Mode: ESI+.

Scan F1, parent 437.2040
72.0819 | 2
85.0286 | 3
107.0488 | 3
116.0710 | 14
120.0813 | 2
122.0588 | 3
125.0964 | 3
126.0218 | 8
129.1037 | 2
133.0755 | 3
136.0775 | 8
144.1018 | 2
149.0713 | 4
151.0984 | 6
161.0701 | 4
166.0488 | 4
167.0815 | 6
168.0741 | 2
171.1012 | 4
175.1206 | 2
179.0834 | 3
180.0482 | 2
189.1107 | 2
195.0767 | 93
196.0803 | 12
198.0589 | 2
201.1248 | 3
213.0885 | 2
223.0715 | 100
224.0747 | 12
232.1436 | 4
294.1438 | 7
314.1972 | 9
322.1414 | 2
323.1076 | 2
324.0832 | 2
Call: Tentative composition C20H29N4O7+. Estimated probability 0.58. Observed at 2.9 min.
Peak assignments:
- m/z 294.1438 C14H20N3O4+
- m/z 232.1436 C13H18N3O+
- m/z 223.0715 C10H11N2O4+
- m/z 195.0767 C9H11N2O3+
- m/z 171.1012 C9H15O3+
- m/z 167.0815 C8H11N2O2+
- m/z 151.0984 C7H11N4+
- m/z 116.0710 C5H10NO2+

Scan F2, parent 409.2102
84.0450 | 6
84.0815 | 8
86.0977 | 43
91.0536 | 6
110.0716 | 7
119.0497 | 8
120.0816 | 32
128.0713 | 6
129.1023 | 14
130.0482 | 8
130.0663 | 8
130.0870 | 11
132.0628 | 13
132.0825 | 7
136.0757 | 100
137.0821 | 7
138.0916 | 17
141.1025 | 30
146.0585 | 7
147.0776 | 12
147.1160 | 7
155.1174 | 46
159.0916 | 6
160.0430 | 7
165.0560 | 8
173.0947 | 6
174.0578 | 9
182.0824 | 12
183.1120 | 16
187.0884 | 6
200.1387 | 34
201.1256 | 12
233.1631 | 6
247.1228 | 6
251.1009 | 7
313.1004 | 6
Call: [M+H]+ of C19H28N4O6; a weak lead is Asn-Tyr-Leu, CC(C)CC(NC(=O)C(Cc1ccc(O)cc1)NC(=O)C(N)CC(N)=O)C(=O)O or something close to it. Likely class: Polypeptides. Estimated probability 0.52. Observed at 3.0 min.
Peak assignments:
- m/z 247.1228 C17H15N2+
- m/z 201.1256 C12H15N3+•
- m/z 200.1387 C9H18N3O2+
- m/z 183.1120 C9H15N2O2+
- m/z 159.0916 C10H11N2+
- m/z 155.1174 C8H15N2O+
- m/z 147.1160 C11H15+
- m/z 141.1025 C7H13N2O+
- m/z 138.0916 C8H12NO+
- m/z 137.0821 C6H9N4+
- m/z 136.0757 C8H10NO+
- m/z 130.0870 C6H12NO2+
- m/z 129.1023 C6H13N2O+
- m/z 128.0713 C6H10NO2+
- m/z 120.0816 C8H10N+
- m/z 119.0497 C8H7O+
- m/z 110.0716 C5H8N3+
- m/z 91.0536 C7H7+
- m/z 84.0815 C5H10N+
- m/z 84.0450 C4H6NO+

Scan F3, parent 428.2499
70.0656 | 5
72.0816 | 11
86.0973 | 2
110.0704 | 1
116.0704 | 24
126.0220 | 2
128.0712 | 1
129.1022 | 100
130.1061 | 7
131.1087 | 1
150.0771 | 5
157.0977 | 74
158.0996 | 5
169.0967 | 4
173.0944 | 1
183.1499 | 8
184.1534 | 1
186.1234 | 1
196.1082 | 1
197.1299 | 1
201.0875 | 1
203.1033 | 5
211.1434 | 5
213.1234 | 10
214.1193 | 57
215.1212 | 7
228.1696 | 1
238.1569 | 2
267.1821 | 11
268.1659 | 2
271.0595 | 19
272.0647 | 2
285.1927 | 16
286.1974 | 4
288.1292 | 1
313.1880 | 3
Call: [M+H]+ of C19H33N5O6; a weak lead is CC(C)C(NC(=O)CN)C(=O)NCC(=O)NC(C(=O)N1CCCC1C(=O)O)C(C)C or something close to it. Likely class: Polypeptides. Estimated probability 0.61. Observed at 3.0 min.
Peak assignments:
- m/z 285.1927 C13H25N4O3+
- m/z 267.1821 C13H23N4O2+
- m/z 214.1193 C9H16N3O3+
- m/z 213.1234 C10H17N2O3+
- m/z 211.1434 C11H19N2O2+
- m/z 203.1033 C8H15N2O4+
- m/z 183.1499 C10H19N2O+
- m/z 157.0977 C7H13N2O2+
- m/z 129.1022 C6H13N2O+
- m/z 116.0704 C5H10NO2+
- m/z 72.0816 C4H10N+
- m/z 70.0656 C4H8N+
Chance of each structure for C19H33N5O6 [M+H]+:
- CC(C)C(NC(=O)CN)C(=O)NCC(=O)NC(C(=O)N1CCCC1C(=O)O)C(C)C (0.61)
- other (0.39)

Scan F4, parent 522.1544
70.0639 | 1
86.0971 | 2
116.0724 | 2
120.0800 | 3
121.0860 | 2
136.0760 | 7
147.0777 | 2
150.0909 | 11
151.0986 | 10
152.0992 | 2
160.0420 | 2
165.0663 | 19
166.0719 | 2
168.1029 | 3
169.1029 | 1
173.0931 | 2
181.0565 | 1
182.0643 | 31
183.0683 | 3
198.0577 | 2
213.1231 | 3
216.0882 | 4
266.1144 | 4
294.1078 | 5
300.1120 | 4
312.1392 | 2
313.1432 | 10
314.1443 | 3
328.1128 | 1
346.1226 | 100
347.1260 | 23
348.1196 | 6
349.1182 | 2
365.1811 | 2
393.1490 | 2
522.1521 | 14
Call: Likely formula C23H27N3O9S ([M+H]+, ion C23H28N3O9S+). Likely class: Organooxygen compounds. Estimated probability 0.76. Observed at 3.1 min.
Peak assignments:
- m/z 522.1521 C23H28N3O9S+ (precursor)
- m/z 348.1196 C16H18N3O6+
- m/z 346.1226 C17H20N3O3S+
- m/z 294.1078 C13H16N3O5+
- m/z 182.0643 C9H12NOS+
- m/z 165.0663 C8H9N2O2+
- m/z 150.0909 C9H12NO+
- m/z 136.0760 C8H10NO+

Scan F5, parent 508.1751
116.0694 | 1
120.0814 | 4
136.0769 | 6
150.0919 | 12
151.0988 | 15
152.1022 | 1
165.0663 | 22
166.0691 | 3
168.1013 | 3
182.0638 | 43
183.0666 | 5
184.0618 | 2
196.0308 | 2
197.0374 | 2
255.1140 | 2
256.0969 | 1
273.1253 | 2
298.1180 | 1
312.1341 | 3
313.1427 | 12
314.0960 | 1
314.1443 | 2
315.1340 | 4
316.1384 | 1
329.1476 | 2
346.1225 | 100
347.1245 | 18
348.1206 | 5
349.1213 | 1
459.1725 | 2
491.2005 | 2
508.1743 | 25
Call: Tentative composition C23H30N3O8S+. Estimated probability 0.63. Observed at 3.1 min.
Peak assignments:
- m/z 508.1743 C23H30N3O8S+ (precursor)
- m/z 346.1225 C17H20N3O3S+
- m/z 182.0638 C9H12NOS+
- m/z 165.0663 C8H9N2O2+
- m/z 151.0988 C9H13NO+•
- m/z 150.0919 C9H12NO+
Chance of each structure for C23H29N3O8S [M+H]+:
- COc1cc2[nH]c(SCc3ncc(C)c(OC)c3C)nc2cc1OC1OC(CO)C(O)C(O)C1O (in silico) (0.11)
- other (0.89)

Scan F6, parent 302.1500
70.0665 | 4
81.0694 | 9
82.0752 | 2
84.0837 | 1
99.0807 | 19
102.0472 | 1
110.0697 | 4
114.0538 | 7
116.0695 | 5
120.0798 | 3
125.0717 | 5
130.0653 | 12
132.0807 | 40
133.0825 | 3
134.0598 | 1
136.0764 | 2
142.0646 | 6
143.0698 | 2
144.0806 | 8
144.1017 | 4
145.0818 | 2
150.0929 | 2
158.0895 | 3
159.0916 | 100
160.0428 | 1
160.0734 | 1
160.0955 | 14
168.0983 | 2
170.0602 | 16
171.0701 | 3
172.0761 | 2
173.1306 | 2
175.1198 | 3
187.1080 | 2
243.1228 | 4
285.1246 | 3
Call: [M+H]+ of C16H19N3O3; probably trp-pro, NC(Cc1c[nH]c2ccccc12)C(=O)N1CCCC1C(=O)O or a near isomer. Likely class: Carboxylic acids and derivatives. Estimated probability 0.82. Observed at 3.1 min.
Peak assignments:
- m/z 170.0602 C11H8NO+
- m/z 159.0916 C10H11N2+
- m/z 144.1017 C7H14NO2+
- m/z 144.0806 C10H10N+
- m/z 142.0646 C10H8N+
- m/z 132.0807 C9H10N+
- m/z 130.0653 C9H8N+
- m/z 125.0717 C6H9N2O+
- m/z 99.0807 C6H11O+
- m/z 81.0694 C6H9+
Chance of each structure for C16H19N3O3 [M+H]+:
- trp-pro, NC(Cc1c[nH]c2ccccc12)C(=O)N1CCCC1C(=O)O (0.82)
- other (0.18)

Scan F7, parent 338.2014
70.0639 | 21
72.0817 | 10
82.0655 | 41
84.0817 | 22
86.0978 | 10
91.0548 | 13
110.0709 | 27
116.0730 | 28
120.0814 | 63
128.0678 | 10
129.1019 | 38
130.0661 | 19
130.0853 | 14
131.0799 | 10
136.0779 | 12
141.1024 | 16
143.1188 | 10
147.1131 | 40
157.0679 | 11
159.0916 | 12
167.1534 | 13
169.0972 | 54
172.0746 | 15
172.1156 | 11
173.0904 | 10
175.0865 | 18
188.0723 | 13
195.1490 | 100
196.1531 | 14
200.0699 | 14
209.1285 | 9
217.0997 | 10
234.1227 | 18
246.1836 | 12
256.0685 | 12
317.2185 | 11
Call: Low-mass fragments fit 159.0916 C10H11N2+, 143.1188 C7H15N2O+, 141.1024 C7H13N2O+, 120.0814 C8H10N+, 110.0709 C5H8N3+, 91.0548 C7H7+, 82.0655 C5H8N+. Possible markers: 120.0814 (phenylalanine immonium), 110.0709 (histidine immonium). Observed at 3.2 min.

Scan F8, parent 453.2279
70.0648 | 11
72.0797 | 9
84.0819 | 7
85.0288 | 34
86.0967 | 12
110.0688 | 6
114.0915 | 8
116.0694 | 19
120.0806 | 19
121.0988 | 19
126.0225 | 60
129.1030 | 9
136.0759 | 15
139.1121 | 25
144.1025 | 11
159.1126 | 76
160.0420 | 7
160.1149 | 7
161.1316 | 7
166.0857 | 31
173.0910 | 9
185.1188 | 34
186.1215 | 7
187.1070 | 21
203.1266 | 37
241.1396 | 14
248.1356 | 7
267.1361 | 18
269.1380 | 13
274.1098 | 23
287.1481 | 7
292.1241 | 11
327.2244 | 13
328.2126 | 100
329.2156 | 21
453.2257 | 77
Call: Likely formula C19H36N2O8S ([M+H]+, ion C19H37N2O8S+). A better scan would help confirm this. Estimated probability 0.83. Observed at 3.2 min.
Peak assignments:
- m/z 328.2126 C17H30NO5+
- m/z 287.1481 C14H23O6+
- m/z 274.1098 C12H20NO4S+
- m/z 269.1380 C14H21O5+
- m/z 241.1396 C8H21N2O6+
- m/z 187.1070 C8H15N2O3+
- m/z 166.0857 C9H12NO2+
- m/z 160.0420 C6H10NO2S+
- m/z 159.1126 C7H15N2O2+
- m/z 144.1025 C7H14NO2+
- m/z 139.1121 C9H15O+
- m/z 136.0759 C8H10NO+
- m/z 129.1030 C6H13N2O+
- m/z 126.0225 C2H8NO3S+
- m/z 120.0806 C8H10N+
- m/z 114.0915 C6H12NO+
- m/z 86.0967 C5H12N+
- m/z 85.0288 C4H5O2+
- m/z 70.0648 C4H8N+
Chance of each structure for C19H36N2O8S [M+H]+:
- C[N+](C)(C)CC(CC(=O)[O-])OC(=O)CCCCCCCCC(=O)NCCS(=O)(=O)O (in silico) (0.17)
- other (0.83)

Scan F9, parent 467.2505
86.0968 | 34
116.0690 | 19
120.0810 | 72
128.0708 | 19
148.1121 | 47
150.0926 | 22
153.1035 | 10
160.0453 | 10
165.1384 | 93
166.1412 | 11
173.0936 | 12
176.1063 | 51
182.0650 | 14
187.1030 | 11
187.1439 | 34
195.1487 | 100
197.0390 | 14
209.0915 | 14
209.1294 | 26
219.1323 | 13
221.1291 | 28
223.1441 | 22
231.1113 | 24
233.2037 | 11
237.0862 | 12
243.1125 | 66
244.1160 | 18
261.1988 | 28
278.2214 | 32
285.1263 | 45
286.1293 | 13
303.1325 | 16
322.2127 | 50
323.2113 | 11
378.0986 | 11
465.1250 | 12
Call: Likely formula C22H34N4O7 ([M+H]+, ion C22H35N4O7+). Likely class: Polypeptides. Estimated probability 0.86. Observed at 3.2 min.
Peak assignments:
- m/z 323.2113 C21H27N2O+
- m/z 322.2127 C17H28N3O3+
- m/z 303.1325 C13H21NO7+•
- m/z 243.1125 C14H15N2O2+
- m/z 237.0862 C11H13N2O4+
- m/z 223.1441 C12H19N2O2+
- m/z 221.1291 C12H17N2O2+
- m/z 209.1294 C11H17N2O2+
- m/z 209.0915 C10H13N2O3+
- m/z 195.1487 C11H19N2O+
- m/z 187.1439 C9H19N2O2+
- m/z 176.1063 C11H14NO+
- m/z 165.1384 C10H17N2+
- m/z 148.1121 C10H14N+
- m/z 128.0708 C6H10NO2+
- m/z 120.0810 C8H10N+
- m/z 86.0968 C5H12N+
Chance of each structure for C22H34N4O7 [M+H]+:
- CC(C)CC(NC(=O)C(NC(=O)C(N)Cc1ccccc1)C(C)O)C(=O)NC(CO)C(=O)O (in silico) (0.11)
- CCC(C)C(NC(=O)C(NC(=O)C(N)Cc1ccccc1)C(C)O)C(=O)NC(CO)C(=O)O (in silico) (0.04)
- other (0.85)

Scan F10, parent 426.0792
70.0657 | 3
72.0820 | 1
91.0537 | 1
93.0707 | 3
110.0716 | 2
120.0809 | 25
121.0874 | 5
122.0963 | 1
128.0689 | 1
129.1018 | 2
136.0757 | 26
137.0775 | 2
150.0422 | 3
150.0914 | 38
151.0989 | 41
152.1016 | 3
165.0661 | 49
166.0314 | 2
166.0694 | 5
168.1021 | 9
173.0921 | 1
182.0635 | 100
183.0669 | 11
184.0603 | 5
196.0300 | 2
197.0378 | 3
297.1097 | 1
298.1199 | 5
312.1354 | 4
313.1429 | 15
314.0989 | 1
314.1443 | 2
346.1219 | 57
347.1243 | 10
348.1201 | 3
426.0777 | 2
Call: Likely formula C17H19N3O6S2 ([M+H]+, ion C17H20N3O6S2+). Estimated probability 0.75. Observed at 3.3 min.
Peak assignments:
- m/z 426.0777 C17H20N3O6S2+ (precursor)
- m/z 346.1219 C17H20N3O3S+
- m/z 313.1429 C17H19N3O3+•
- m/z 312.1354 C17H18N3O3+
- m/z 298.1199 C16H16N3O3+
- m/z 184.0603 C8H10NO4+
- m/z 182.0635 C9H12NOS+
- m/z 168.1021 C9H14NO2+
- m/z 165.0661 C8H9N2O2+
- m/z 151.0989 C9H13NO+•
- m/z 150.0914 C9H12NO+
- m/z 136.0757 C8H10NO+
- m/z 120.0809 C8H10N+

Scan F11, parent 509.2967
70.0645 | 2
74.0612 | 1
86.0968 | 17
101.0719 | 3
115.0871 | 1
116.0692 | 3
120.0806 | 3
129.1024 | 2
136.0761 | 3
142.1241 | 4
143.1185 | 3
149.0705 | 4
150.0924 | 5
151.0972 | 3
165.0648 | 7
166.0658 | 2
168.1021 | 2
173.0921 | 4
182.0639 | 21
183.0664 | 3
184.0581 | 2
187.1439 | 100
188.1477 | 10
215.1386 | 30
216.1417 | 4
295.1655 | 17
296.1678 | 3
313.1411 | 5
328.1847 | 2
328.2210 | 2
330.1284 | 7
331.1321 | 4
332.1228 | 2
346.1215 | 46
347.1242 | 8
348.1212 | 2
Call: Likely formula C25H40N4O7 ([M+H]+, ion C25H41N4O7+). Likely class: Polypeptides. Estimated probability 0.88. Observed at 3.3 min.
Peak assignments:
- m/z 330.1284 C13H20N3O7+
- m/z 313.1411 C14H21N2O6+
- m/z 295.1655 C15H23N2O4+
- m/z 215.1386 C10H19N2O3+
- m/z 187.1439 C9H19N2O2+
- m/z 150.0924 C9H12NO+
- m/z 86.0968 C5H12N+

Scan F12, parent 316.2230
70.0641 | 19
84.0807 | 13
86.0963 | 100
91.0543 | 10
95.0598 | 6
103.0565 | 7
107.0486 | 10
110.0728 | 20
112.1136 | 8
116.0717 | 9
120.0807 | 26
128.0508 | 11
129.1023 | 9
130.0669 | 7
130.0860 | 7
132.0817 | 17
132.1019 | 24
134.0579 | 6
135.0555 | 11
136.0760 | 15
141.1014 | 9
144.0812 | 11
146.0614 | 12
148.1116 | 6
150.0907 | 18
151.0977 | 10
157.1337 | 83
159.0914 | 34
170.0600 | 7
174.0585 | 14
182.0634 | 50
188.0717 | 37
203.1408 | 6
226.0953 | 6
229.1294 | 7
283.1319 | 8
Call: Likely formula C15H29N3O4 ([M+H]+, ion C15H30N3O4+). A better scan would help confirm this. Estimated probability 0.86. Observed at 3.4 min.
Peak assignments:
- m/z 170.0600 C11H8NO+
- m/z 159.0914 C10H11N2+
- m/z 157.1337 C8H17N2O+
- m/z 150.0907 C9H12NO+
- m/z 148.1116 C10H14N+
- m/z 144.0812 C10H10N+
- m/z 141.1014 C7H13N2O+
- m/z 136.0760 C8H10NO+
- m/z 135.0555 C7H7N2O+
- m/z 132.1019 C6H14NO2+
- m/z 132.0817 C9H10N+
- m/z 130.0860 C6H12NO2+
- m/z 129.1023 C6H13N2O+
- m/z 120.0807 C8H10N+
- m/z 107.0486 C7H7O+
- m/z 95.0598 C5H7N2+
- m/z 91.0543 C7H7+
- m/z 86.0963 C5H12N+
- m/z 84.0807 C5H10N+
Chance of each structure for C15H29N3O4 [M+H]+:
- Leu-Ala-Leu, CC(C)CC(N)C(=O)NC(C)C(=O)NC(CC(C)C)C(=O)O (0.11)
- other (0.89)

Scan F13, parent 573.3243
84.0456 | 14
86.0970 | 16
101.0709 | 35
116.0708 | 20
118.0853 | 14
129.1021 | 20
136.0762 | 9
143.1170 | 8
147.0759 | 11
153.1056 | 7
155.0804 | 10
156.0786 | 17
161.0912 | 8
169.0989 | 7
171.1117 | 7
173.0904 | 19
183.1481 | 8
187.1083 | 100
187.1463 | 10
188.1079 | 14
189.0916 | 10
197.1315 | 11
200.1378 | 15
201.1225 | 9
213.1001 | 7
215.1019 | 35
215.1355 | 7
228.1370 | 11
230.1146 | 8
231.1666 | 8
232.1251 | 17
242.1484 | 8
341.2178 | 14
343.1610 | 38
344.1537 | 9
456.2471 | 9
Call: Likely formula C25H44N6O9 ([M+H]+, ion C25H45N6O9+). Likely class: Carboxylic acids and derivatives. Estimated probability 0.88. Observed at 3.4 min.
Peak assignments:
- m/z 343.1610 C14H23N4O6+
- m/z 232.1251 C18H16+•
- m/z 230.1146 C9H16N3O4+
- m/z 228.1370 C13H16N4+•
- m/z 215.1019 C9H15N2O4+
- m/z 189.0916 C12H13O2+
- m/z 188.1079 C12H14NO+
- m/z 187.1083 C8H15N2O3+
- m/z 147.0759 C5H11N2O3+
- m/z 136.0762 C8H10NO+
- m/z 129.1021 C6H13N2O+
- m/z 116.0708 C5H10NO2+
- m/z 101.0709 C4H9N2O+
- m/z 86.0970 C5H12N+
Chance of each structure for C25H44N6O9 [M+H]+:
- CC(C)CC(NC(=O)C(CCC(N)=O)NC(=O)C(NC(=O)C(N)CC(=O)O)C(C)C)C(=O)NC(C(=O)O)C(C)C (in silico) (0.07)
- CCC(C)C(NC(=O)C(CCC(N)=O)NC(=O)C(NC(=O)C(N)CC(=O)O)C(C)C)C(=O)NC(C(=O)O)C(C)C (in silico) (0.04)
- other (0.89)

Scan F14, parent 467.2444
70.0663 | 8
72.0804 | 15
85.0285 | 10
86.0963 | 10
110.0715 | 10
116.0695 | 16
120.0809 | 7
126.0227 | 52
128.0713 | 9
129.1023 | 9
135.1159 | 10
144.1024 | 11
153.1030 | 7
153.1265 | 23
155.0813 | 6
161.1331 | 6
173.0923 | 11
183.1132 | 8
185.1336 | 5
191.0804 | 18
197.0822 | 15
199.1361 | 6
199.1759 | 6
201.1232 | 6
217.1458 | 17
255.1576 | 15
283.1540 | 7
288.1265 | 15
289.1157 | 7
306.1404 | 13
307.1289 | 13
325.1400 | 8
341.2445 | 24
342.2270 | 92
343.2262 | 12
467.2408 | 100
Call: Likely formula C20H38N2O8S ([M+H]+, ion C20H39N2O8S+). Estimated probability 0.87. Observed at 3.5 min.
Peak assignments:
- m/z 467.2408 C20H39N2O8S+ (precursor)
- m/z 342.2270 C18H32NO5+
- m/z 341.2445 C18H33N2O4+
- m/z 288.1265 C13H22NO4S+
- m/z 283.1540 C15H23O5+
- m/z 217.1458 C14H19NO+•
- m/z 201.1232 C9H17N2O3+
- m/z 185.1336 C14H17+
- m/z 183.1132 C9H15N2O2+
- m/z 173.0923 C7H13N2O3+
- m/z 161.1331 C12H17+
- m/z 155.0813 C7H11N2O2+
- m/z 153.1030 C8H13N2O+
- m/z 144.1024 C7H14NO2+
- m/z 135.1159 C10H15+
- m/z 129.1023 C6H13N2O+
- m/z 128.0713 C6H10NO2+
- m/z 126.0227 C2H8NO3S+
- m/z 120.0809 C8H10N+
- m/z 86.0963 C5H12N+
- m/z 85.0285 C4H5O2+
- m/z 72.0804 C4H10N+
Chance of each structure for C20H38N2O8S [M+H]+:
- C[N+](C)(C)CC(CC(=O)[O-])OC(=O)CCCCCCCCCC(=O)NCCS(=O)(=O)O (in silico) (0.23)
- other (0.77)

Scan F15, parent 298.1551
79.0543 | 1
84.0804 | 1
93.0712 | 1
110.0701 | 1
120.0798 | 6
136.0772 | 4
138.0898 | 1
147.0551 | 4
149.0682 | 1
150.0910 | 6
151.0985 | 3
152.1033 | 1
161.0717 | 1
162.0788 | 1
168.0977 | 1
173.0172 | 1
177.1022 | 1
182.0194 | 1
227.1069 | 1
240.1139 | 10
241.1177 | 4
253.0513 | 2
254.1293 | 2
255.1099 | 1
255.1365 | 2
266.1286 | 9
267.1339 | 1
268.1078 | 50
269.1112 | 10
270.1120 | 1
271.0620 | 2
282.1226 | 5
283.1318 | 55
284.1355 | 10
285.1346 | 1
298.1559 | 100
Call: [M+H]+ of C17H19N3O2; best candidate, uncertain: COc1ccc2nc(Cc3ncc(C)c(OC)c3C)[nH]c2c1. Estimated probability 0.52. Observed at 3.6 min.
Peak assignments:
- m/z 298.1559 C17H20N3O2+ (precursor)
- m/z 283.1318 C16H17N3O2+•
- m/z 282.1226 C16H16N3O2+
- m/z 268.1078 C15H14N3O2+
- m/z 266.1286 C16H16N3O+
- m/z 240.1139 C14H14N3O+
- m/z 150.0910 C9H12NO+
- m/z 147.0551 C8H7N2O+
Chance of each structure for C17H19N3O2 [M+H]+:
- COc1ccc2nc(Cc3ncc(C)c(OC)c3C)[nH]c2c1 (0.52)
- C=C1C(C)=C(OC)C(C)=CN1c1nc2ccc(OC)cc2[nH]1 (0.16)
- COc1ccc2c(c1)=NC(C)(c1ncc(C)c(OC)c1C)N=2 (0.04)
- other (0.28)

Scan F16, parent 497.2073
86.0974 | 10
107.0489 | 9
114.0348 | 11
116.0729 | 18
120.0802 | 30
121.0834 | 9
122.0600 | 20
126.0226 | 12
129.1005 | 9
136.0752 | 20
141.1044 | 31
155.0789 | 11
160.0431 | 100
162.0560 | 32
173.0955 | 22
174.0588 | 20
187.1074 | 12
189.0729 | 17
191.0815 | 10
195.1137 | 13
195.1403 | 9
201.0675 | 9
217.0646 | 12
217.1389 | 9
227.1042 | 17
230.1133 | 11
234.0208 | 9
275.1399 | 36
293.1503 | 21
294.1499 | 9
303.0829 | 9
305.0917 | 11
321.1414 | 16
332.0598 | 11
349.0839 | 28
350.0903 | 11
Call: Tentative composition C22H33N4O7S+. Estimated probability 0.75. Observed at 3.6 min.
Peak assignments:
- m/z 349.0839 C16H17N2O5S+
- m/z 305.0917 C10H17N4O5S+
- m/z 303.0829 C20H15OS+
- m/z 293.1503 C15H21N2O4+
- m/z 275.1399 C15H19N2O3+
- m/z 230.1133 C9H16N3O4+
- m/z 195.1137 C10H15N2O2+
- m/z 191.0815 C10H11N2O2+
- m/z 189.0729 C12H13S+
- m/z 187.1074 C8H15N2O3+
- m/z 174.0588 C7H12NO2S+
- m/z 173.0955 C12H13O+
- m/z 162.0560 C9H8NO2+
- m/z 160.0431 C6H10NO2S+
- m/z 136.0752 C8H10NO+
- m/z 126.0226 C2H8NO3S+
- m/z 122.0600 C7H8NO+
- m/z 120.0802 C8H10N+
- m/z 107.0489 C7H7O+
- m/z 86.0974 C5H12N+
Chance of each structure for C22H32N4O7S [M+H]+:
- CC(C)CC(NC(=O)C(NC(=O)C(N)c1ccc(O)cc1)C1NC(C(=O)O)C(C)(C)S1)C(=O)O (in silico) (0.08)
- CC1(C)SC(C(NC(=O)C(N)c2ccc(O)cc2)C(=O)NCCCCCC(=O)O)NC1C(=O)O (in silico) (0.04)
- CCC(C)C(NC(=O)C(NC(=O)C(N)c1ccc(O)cc1)C1NC(C(=O)O)C(C)(C)S1)C(=O)O (in silico) (0.03)
- other (0.85)

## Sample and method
Organism: Acinonyx jubatus
Acquired on: maXis
Preparation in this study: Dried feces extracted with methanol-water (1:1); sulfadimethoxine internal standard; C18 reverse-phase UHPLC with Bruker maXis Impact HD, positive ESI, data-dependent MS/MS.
Run details: material: feces; method: C18 positive ESI maXis; treatment: original diet (Special Beef); health: healthy
Project: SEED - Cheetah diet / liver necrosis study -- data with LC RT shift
